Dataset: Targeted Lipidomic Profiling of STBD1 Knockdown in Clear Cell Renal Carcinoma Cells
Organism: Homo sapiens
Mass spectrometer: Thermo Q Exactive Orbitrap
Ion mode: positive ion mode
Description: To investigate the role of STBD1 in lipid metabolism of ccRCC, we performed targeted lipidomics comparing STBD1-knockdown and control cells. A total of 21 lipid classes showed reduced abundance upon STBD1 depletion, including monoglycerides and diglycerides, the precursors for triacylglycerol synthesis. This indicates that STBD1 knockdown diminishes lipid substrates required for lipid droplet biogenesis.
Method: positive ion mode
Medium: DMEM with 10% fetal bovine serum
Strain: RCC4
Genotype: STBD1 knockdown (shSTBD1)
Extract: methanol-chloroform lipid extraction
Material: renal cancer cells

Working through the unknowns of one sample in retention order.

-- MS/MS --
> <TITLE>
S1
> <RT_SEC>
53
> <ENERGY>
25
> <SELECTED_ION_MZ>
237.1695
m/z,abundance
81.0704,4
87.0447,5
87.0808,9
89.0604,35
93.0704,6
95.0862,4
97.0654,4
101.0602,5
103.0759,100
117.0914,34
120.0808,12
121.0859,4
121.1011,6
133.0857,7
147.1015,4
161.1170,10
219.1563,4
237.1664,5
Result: Formula candidates: C11H25O5+ 0.82. The first would be C11H24O5 as [M+H]+. Under C11H25O5+: fragment formulas: 147.1015 C7H15O3+, 133.0857 C6H13O3+, 121.1011 C9H13+, 117.0914 C6H13O2+, 103.0759 C5H11O2+, 101.0602 C5H9O2+, 97.0654 C6H9O+, 95.0862 C7H11+, 93.0704 C7H9+, 89.0604 C4H9O2+, 87.0808 C5H11O+, 87.0447 C4H7O2+, 81.0704 C6H9+.

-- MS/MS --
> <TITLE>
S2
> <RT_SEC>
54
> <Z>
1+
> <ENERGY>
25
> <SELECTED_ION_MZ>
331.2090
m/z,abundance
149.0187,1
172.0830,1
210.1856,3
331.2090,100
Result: Composition C15H32NaO6+; not identified further. Another ion of the same compound would help confirm this.

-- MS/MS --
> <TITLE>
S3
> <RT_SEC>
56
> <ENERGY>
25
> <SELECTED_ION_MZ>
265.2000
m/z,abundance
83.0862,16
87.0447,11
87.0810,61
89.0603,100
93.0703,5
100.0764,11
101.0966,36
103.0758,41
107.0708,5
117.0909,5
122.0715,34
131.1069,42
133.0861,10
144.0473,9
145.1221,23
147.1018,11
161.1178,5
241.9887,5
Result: By mass alone: 161.1178 C8H17O3+, 103.0758 C5H11O2+, 101.0966 C6H13O+, 100.0764 C5H10NO+, 93.0703 C7H9+, 89.0603 C4H9O2+, 87.0810 C5H11O+, 83.0862 C6H11+. Often a marker: 89.0603 (polyethylene glycol unit); isomers are possible.

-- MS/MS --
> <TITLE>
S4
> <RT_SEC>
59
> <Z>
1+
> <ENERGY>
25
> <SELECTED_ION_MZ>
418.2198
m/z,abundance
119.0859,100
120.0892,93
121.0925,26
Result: By mass alone: 119.0859 C9H11+.

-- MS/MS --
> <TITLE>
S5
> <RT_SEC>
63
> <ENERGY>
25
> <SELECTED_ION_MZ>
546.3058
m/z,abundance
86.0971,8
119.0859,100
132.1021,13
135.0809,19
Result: Formula candidates: C30H44NO8+ 0.77. Under C30H44NO8+: fragments: 135.0809 C9H11O+, 132.1021 C6H14NO2+, 119.0859 C9H11+, 86.0971 C5H12N+.

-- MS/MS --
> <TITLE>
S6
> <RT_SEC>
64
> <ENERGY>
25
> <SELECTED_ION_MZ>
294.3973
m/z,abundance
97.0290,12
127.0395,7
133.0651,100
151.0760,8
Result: No confident match or formula.

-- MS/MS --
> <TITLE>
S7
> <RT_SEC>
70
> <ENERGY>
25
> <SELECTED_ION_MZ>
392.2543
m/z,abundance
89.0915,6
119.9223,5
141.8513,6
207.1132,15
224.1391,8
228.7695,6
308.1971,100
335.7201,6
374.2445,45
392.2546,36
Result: Likely formula C21H33N3O4 ([M+H]+, ion C21H34N3O4+).

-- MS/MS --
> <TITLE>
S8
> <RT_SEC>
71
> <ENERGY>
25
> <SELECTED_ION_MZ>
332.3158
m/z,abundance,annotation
87.0447,30,C4H7O2+
87.9388,4,
190.0861,4,
190.1044,4,
270.2796,16,C17H36NO+
312.3762,4,
332.3163,100,precursor
Result: Tentative composition C19H42NO3+.
